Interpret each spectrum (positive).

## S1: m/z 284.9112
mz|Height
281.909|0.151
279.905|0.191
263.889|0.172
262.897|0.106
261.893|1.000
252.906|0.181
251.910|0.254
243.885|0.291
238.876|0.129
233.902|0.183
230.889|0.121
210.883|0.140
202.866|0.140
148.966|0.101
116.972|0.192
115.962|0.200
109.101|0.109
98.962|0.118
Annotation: Likely inorganic or metal-containing ion. A better scan would help confirm this. Elutes at 8.7 min.

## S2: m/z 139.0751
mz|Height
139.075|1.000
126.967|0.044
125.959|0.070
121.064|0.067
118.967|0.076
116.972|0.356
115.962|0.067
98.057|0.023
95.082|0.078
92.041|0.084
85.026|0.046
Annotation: Composition C8H11O2+; not identified further. A better scan would help confirm this. Elutes at 8.8 min.

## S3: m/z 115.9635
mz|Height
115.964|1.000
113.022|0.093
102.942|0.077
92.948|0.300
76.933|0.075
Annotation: Likely inorganic or metal-containing ion. A better scan would help confirm this. Elutes at 8.8 min.

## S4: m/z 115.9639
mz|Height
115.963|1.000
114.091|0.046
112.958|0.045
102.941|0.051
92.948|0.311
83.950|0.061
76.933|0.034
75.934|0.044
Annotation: Likely inorganic or metal-containing ion. A better scan would help confirm this. Elutes at 8.9 min.

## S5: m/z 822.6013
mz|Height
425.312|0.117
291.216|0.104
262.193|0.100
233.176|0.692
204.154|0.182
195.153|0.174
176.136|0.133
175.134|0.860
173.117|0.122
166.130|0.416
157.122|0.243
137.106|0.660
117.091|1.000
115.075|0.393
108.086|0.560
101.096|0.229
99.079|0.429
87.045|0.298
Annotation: By mass alone: 87.045 C4H7O2+. No confident formula. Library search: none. Elutes at 8.9 min.

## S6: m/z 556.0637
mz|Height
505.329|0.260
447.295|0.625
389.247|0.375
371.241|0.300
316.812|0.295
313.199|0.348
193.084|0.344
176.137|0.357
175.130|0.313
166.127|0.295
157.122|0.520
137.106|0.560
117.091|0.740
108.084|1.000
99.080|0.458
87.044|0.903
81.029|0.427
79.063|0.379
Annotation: Best ion formula, uncertain: C22H18Cl2F6N3O3+. Elutes at 8.9 min.

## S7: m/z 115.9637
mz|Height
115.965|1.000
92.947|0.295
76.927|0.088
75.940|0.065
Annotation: Likely inorganic or metal-containing ion. A better scan would help confirm this. Elutes at 8.9 min.

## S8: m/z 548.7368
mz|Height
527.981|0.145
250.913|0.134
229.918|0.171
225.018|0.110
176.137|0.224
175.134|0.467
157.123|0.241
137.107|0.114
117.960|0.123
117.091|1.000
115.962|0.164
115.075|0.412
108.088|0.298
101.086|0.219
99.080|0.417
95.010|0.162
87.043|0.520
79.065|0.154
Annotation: By mass alone: 157.123 C9H17O2+, 137.107 C8H13N2+, 87.043 C4H7O2+. No confident formula. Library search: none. Elutes at 8.9 min.

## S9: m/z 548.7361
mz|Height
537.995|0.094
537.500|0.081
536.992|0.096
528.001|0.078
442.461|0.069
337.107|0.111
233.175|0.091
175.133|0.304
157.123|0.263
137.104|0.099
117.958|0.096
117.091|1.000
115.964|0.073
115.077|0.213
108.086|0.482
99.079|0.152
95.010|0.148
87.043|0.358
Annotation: By mass alone: 157.123 C9H17O2+, 87.043 C4H7O2+. No confident formula. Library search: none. Elutes at 8.9 min.

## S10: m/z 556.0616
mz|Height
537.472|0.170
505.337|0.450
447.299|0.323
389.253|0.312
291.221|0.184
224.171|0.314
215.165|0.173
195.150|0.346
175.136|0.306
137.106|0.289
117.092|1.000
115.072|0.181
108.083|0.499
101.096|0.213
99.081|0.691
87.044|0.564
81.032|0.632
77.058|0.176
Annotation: Best ion formula, uncertain: C22H18Cl2F6N3O3+. A better scan would help confirm this. Elutes at 8.9 min.
Peaks:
117.092 C6H13O2+
108.083 C4H11FNO+
101.096 C6H13O+
99.081 C6H11O+
87.044 C4H7O2+
81.032 C3H3N3+•
Ranked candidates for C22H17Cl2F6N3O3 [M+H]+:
19% Fluralaner, Cc1cc(C2=NOC(c3cc(Cl)cc(Cl)c3)(C(F)(F)F)C2)ccc1C(=O)NCC(O)=NCC(F)(F)F
81% other

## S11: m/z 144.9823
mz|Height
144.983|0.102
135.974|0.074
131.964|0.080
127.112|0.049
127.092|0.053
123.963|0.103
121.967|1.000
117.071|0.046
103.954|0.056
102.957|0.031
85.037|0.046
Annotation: Likely inorganic or metal-containing ion. Elutes at 8.9 min.

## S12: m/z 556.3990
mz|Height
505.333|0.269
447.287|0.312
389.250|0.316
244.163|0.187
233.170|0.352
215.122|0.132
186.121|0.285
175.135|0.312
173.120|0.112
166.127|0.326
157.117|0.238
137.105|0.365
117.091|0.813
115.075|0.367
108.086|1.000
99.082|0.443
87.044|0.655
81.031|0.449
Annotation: By mass alone: 87.044 C4H7O2+. No confident formula. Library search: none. Elutes at 8.9 min.

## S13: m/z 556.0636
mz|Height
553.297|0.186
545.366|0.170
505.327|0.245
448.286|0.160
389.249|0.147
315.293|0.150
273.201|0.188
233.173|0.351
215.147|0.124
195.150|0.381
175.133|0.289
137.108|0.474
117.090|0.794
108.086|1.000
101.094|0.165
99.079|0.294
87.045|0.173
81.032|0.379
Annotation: Best ion formula, uncertain: C22H18Cl2F6N3O3+. A better scan would help confirm this. Much of the strong signal is not assigned to this ion. Elutes at 9.0 min.

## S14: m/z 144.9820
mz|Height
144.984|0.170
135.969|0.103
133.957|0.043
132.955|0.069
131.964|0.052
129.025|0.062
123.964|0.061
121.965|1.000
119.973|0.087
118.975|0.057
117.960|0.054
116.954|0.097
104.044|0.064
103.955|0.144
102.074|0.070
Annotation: Likely inorganic or metal-containing ion. Elutes at 9.0 min.

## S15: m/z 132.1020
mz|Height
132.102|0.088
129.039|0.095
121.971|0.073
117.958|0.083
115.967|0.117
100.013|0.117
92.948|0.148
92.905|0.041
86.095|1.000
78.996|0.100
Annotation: C6H14NO2+; most likely C6H13NO2 as [M+H]+. No structure assigned. Likely class: Carboxylic acids and derivatives. A better scan would help confirm this. Elutes at 9.0 min.
Peaks:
132.102 C6H14NO2+ precursor
86.095 C5H12N+ loss of CH2O2

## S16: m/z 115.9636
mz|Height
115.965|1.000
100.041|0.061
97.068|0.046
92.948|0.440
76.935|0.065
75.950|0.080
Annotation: Likely inorganic or metal-containing ion. A better scan would help confirm this. Elutes at 9.0 min.

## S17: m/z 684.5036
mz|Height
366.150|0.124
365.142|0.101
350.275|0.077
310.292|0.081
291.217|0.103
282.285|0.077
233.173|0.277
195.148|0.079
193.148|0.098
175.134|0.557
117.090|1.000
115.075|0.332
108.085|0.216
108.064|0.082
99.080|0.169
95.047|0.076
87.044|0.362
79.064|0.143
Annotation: By mass alone: 87.044 C4H7O2+. No confident formula. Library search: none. Elutes at 9.1 min.

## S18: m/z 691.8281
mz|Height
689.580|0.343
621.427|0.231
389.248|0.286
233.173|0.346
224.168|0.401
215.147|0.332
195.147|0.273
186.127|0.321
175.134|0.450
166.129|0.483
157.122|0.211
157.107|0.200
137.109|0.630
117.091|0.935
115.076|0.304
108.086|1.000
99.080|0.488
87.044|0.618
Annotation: By mass alone: 115.076 C6H11O2+, 87.044 C4H7O2+. No confident formula. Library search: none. Elutes at 9.1 min.

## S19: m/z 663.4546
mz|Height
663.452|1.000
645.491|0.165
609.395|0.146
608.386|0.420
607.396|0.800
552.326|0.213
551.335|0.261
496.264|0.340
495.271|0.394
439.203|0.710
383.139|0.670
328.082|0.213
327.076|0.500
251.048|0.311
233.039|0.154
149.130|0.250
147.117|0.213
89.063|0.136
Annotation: C42H64O4P+; most likely C42H63O4P as [M+H]+. No structure assigned. Elutes at 9.1 min.

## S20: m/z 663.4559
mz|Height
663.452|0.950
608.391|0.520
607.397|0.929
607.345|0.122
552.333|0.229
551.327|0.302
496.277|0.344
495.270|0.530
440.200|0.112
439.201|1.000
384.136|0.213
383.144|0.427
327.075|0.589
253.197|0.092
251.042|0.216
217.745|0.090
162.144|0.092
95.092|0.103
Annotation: Composition C42H64O4P+; not identified further. A better scan would help confirm this. Elutes at 9.1 min.

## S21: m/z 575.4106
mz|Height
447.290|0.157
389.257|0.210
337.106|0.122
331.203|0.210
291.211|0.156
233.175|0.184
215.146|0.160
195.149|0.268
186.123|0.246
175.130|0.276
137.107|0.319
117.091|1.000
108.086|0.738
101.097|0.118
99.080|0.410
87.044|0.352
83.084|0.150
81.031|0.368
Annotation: By mass alone: 137.107 C8H13N2+, 117.091 C6H13O2+, 101.097 C6H13O+, 87.044 C4H7O2+. No confident formula. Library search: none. Elutes at 9.1 min.

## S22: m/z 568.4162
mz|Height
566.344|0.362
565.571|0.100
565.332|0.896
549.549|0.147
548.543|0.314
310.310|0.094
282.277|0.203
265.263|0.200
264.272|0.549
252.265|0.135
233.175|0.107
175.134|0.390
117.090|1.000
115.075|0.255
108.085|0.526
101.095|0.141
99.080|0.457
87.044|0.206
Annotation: By mass alone: 87.044 C4H7O2+. No confident formula. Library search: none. Elutes at 9.1 min.

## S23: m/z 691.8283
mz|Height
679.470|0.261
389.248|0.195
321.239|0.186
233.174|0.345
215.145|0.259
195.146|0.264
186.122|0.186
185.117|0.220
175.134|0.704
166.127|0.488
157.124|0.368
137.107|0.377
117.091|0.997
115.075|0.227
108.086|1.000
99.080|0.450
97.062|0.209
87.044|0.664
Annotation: By mass alone: 137.107 C8H13N2+, 87.044 C4H7O2+. No confident formula. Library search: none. Elutes at 9.2 min.

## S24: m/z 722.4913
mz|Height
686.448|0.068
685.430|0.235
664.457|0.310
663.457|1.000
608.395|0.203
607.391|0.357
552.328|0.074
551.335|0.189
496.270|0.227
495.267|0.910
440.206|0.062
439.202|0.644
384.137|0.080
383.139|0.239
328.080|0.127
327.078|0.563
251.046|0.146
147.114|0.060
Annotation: Best ion formula, uncertain: C44H69NO5P+. Elutes at 9.2 min.
Peaks:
664.457 C42H65O4P+•
663.457 C42H64O4P+ loss of C2H5NO
608.395 C38H57O4P+•
607.391 C38H56O4P+
495.267 C30H40O4P+
439.202 C26H32O4P+
383.139 C22H24O4P+
251.046 C12H12O4P+

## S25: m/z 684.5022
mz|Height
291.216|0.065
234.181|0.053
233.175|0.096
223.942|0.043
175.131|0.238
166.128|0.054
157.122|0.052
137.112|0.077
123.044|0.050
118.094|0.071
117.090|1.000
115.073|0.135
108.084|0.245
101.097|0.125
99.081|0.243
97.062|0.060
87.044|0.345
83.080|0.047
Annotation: By mass alone: 123.044 C7H7O2+, 101.097 C6H13O+, 99.081 C6H11O+, 87.044 C4H7O2+. No confident formula. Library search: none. Elutes at 9.2 min.

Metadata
Sample origin: Homo sapiens
MS platform: maXis
Run details: material: stool; extract: ethanol extraction; recent antibiotic use: <6 months
Data set: CMI - UVA Fecal Metabolomics 10.11.2018
